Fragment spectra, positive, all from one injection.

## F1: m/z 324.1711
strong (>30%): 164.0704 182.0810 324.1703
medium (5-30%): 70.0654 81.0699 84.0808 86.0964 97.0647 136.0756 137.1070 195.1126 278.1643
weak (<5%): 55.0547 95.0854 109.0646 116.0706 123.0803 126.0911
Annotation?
By mass alone: 137.1070 C8H13N2+, 116.0706 C5H10NO2+, 95.0854 C7H11+, 86.0964 C5H12N+, 84.0808 C5H10N+, 81.0699 C6H9+, 70.0654 C4H8N+, 55.0547 C4H7+. Eluted at 2.6 min.

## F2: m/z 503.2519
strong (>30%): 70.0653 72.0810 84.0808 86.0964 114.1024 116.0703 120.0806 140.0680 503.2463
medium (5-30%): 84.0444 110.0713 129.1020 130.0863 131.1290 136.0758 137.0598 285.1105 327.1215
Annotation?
By mass alone: 136.0758 C8H10NO+, 131.1290 C5H15N4+, 120.0806 C8H10N+, 116.0703 C5H10NO2+, 86.0964 C5H12N+, 84.0808 C5H10N+, 84.0444 C4H6NO+, 72.0810 C4H10N+, 70.0653 C4H8N+. Eluted at 2.6 min.

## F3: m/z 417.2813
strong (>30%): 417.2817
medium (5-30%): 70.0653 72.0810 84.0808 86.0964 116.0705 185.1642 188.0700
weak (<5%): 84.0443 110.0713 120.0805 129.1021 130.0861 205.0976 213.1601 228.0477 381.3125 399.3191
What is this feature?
By mass alone: 120.0805 C8H10N+, 116.0705 C5H10NO2+, 86.0964 C5H12N+, 84.0808 C5H10N+, 84.0443 C4H6NO+, 72.0810 C4H10N+, 70.0653 C4H8N+. Eluted at 2.6 min.

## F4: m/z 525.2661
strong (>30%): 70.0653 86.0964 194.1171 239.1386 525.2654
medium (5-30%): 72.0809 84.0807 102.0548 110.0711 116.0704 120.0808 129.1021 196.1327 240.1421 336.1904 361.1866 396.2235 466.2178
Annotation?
Neutral losses: C5H7NO3 to 396.2235. By mass alone: 120.0808 C8H10N+, 116.0704 C5H10NO2+, 102.0548 C4H8NO2+, 86.0964 C5H12N+, 84.0807 C5H10N+, 72.0809 C4H10N+, 70.0653 C4H8N+. Eluted at 2.6 min.

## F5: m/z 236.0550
strong (>30%): 95.0854 192.0652 [C10H10NO3+ loss of CO2] 218.0446 [C11H8NO4+ loss of H2O] 236.0550 [C11H10NO5+ precursor]
medium (5-30%): 81.0700 107.0853 109.1011 121.1010 123.1166 177.1635 219.0478
weak (<5%): 69.0701 84.0809 93.0699 97.1011 120.0442 [C7H6NO+] 137.1322 146.0598 [C9H8NO+ loss of C2H2O4]
What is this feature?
Best ion formula, uncertain: C11H10NO5+. Confidence 0.74. Eluted at 2.6 min.

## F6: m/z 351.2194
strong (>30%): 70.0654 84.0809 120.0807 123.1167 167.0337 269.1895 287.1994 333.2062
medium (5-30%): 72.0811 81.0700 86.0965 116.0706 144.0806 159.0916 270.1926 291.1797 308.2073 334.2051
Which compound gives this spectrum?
By mass alone: 159.0916 C10H11N2+, 144.0806 C10H10N+, 123.1167 C9H15+, 120.0807 C8H10N+, 116.0706 C5H10NO2+, 86.0965 C5H12N+, 84.0809 C5H10N+, 81.0700 C6H9+, 72.0811 C4H10N+, 70.0654 C4H8N+. Eluted at 2.6 min.

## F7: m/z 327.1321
strong (>30%): 84.0808 [C5H10N+] 264.1010 [C17H14NO2+ loss of CH5NO2] 281.1275 [C17H17N2O2+ loss of CH2O2] 327.1332 [C18H19N2O4+ precursor]
medium (5-30%): 70.0654 [C4H8N+] 81.0699 [C6H9+] 95.0853 [C7H11+] 148.0392 [C8H6NO2+] 182.0810 [C9H12NO3+] 198.0548 [C12H8NO2+] 212.0703 [C13H10NO2+] 236.1066 [C16H14NO+ loss of C2H5NO3] 252.1016 [C16H14NO2+ loss of C2H5NO2] 263.1168 [C17H15N2O+ loss of CH2O2 + H2O] 265.1047 273.1844 282.1322 291.1948
What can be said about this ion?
Best ion formula, uncertain: C18H19N2O4+. Possibly formed in the source. Confidence 0.83. Eluted at 2.6 min.

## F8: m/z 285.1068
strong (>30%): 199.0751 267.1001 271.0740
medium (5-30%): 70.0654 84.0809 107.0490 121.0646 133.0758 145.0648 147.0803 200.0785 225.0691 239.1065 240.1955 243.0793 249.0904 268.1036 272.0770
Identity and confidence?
By mass alone: 133.0758 C8H9N2+, 84.0809 C5H10N+, 70.0654 C4H8N+. Eluted at 2.6 min.

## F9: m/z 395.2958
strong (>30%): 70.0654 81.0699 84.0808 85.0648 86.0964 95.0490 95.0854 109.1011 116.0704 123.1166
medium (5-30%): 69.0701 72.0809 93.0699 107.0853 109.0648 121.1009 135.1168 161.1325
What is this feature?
By mass alone: 161.1325 C12H17+, 135.1168 C10H15+, 123.1166 C9H15+, 116.0704 C5H10NO2+, 109.1011 C8H13+, 107.0853 C8H11+, 95.0854 C7H11+, 93.0699 C7H9+, 86.0964 C5H12N+, 84.0808 C5H10N+, 81.0699 C6H9+, 72.0809 C4H10N+, 70.0654 C4H8N+, 69.0701 C5H9+. Eluted at 2.6 min.

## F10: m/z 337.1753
strong (>30%): 164.0705 [C9H10NO2+] 182.0810 [C9H12NO3+]
medium (5-30%): 84.0808 [C5H10N+] 124.0756 [C7H10NO+] 136.0755 [C8H10NO+] 165.0741 183.0845
weak (<5%): 70.0653 86.0965 [C5H12N+] 134.0964 136.1120 [C9H14N+] 164.1062 178.0858 179.1176
What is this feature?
C17H25N2O5+; most likely C17H24N2O5 as [M+H]+. No structure assigned. A better scan would help confirm this. Confidence 0.81. Eluted at 2.7 min.

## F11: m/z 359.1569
strong (>30%): 86.0965 [C5H12N+] 204.0630 [C9H11NNaO3+] 359.1576 [C17H24N2NaO5+ precursor]
medium (5-30%): 70.0654 [C4H8N+] 84.0808 [C5H10N+] 93.0700 [C7H9+] 199.1802 206.0421 [C8H9NNaO4+] 227.1755
weak (<5%): 81.0700 [C6H9+] 95.0854 [C7H11+] 116.0707 [C5H10NO2+] 121.1009 132.1018 [C6H14NO2+] 137.0596 [C8H9O2+] 146.0580 [C7H9NNaO+] 200.1841 205.0671
What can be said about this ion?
C17H24N2NaO5+; most likely C17H24N2O5 as [M+Na]+. No structure assigned. A better scan would help confirm this. Confidence 0.73. Eluted at 2.7 min.

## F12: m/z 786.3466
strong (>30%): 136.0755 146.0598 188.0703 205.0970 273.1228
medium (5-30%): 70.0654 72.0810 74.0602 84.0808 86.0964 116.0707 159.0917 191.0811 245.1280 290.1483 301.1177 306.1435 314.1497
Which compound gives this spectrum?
By mass alone: 159.0917 C10H11N2+, 116.0707 C5H10NO2+, 86.0964 C5H12N+, 84.0808 C5H10N+, 74.0602 C3H8NO+, 72.0810 C4H10N+, 70.0654 C4H8N+. Eluted at 2.7 min.

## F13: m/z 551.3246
strong (>30%): 70.0654 [C4H8N+] 72.0810 [C4H10N+] 84.0808 [C5H10N+] 86.0965 [C5H12N+] 116.0705 [C5H10NO2+] 191.0700 [C11H11O3+] 551.3221 [C31H43N4O5+ precursor]
medium (5-30%): 74.0603 [C3H8NO+] 84.0445 [C4H6NO+] 107.0491 [C7H7O+] 110.0712 [C5H8N3+] 120.0803 [C8H10N+] 129.1022 [C6H13N2O+] 130.0863 136.0760 [C8H10NO+] 248.1280 [C14H18NO3+] 361.2629 [C25H33N2+]
weak (<5%): 447.3476
What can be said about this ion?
Best ion formula, uncertain: C31H43N4O5+. A better scan would help confirm this. Confidence 0.73. Eluted at 2.7 min.

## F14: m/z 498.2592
strong (>30%): 70.0654 [C4H8N+] 72.0810 [C4H10N+] 84.0808 [C5H10N+] 86.0965 [C5H12N+] 116.0706 [C5H10NO2+] 120.0808 [C8H10N+] 177.0543 [C10H9O3+] 234.1123 [C13H16NO3+] 322.2114 [C17H28N3O3+] 498.2603 [C27H36N3O6+ precursor]
medium (5-30%): 107.0492 [C7H7O+] 110.0714 [C5H8N3+] 129.1018 [C6H13N2O+] 130.0861 140.0683 145.0284 [C9H5O2+] 168.1131 [C8H14N3O+] 185.1394
Best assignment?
[M+H]+ of C27H35N3O6; a weak lead is COc1cc(C=CC(=O)NCCCCN(CCCN)C(=O)C=Cc2ccc(O)c(OC)c2)ccc1O or something close to it. A better scan would help confirm this. Confidence 0.50. Eluted at 2.7 min.
Structure candidates for C27H35N3O6 [M+H]+, most likely first: Di-feruloyl-spermidine, COc1cc(C=CC(=O)NCCCCNCCCNC(=O)C=Cc2ccc(O)c(OC)c2)ccc1O, p=0.10 | COc1cc(C=CC(=O)NCCCN(CCCCN)C(=O)C=Cc2ccc(O)c(OC)c2)ccc1O, p=0.04 | COc1cc(C=CC(=O)NCCCCN(CCCN)C(=O)C=Cc2ccc(O)c(OC)c2)ccc1O, p=0.03 | something else, p=0.83

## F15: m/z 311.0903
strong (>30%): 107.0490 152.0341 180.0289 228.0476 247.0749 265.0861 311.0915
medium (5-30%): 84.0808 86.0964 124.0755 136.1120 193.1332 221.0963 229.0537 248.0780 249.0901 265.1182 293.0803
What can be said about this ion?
Probably not a sample metabolite as such: calcium adduct ion, CaC12H19N2O5+. Confidence 0.54. Eluted at 2.7 min.

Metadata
Source: Mus musculus
Mass spectrometer: Q Exactive
Study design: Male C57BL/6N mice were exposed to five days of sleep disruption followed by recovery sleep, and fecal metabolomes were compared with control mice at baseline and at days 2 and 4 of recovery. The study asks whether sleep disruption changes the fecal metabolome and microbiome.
Method: C18 UHPLC, Q Exactive, positive mode
Material: feces
Strain: C57BL/6N
Project: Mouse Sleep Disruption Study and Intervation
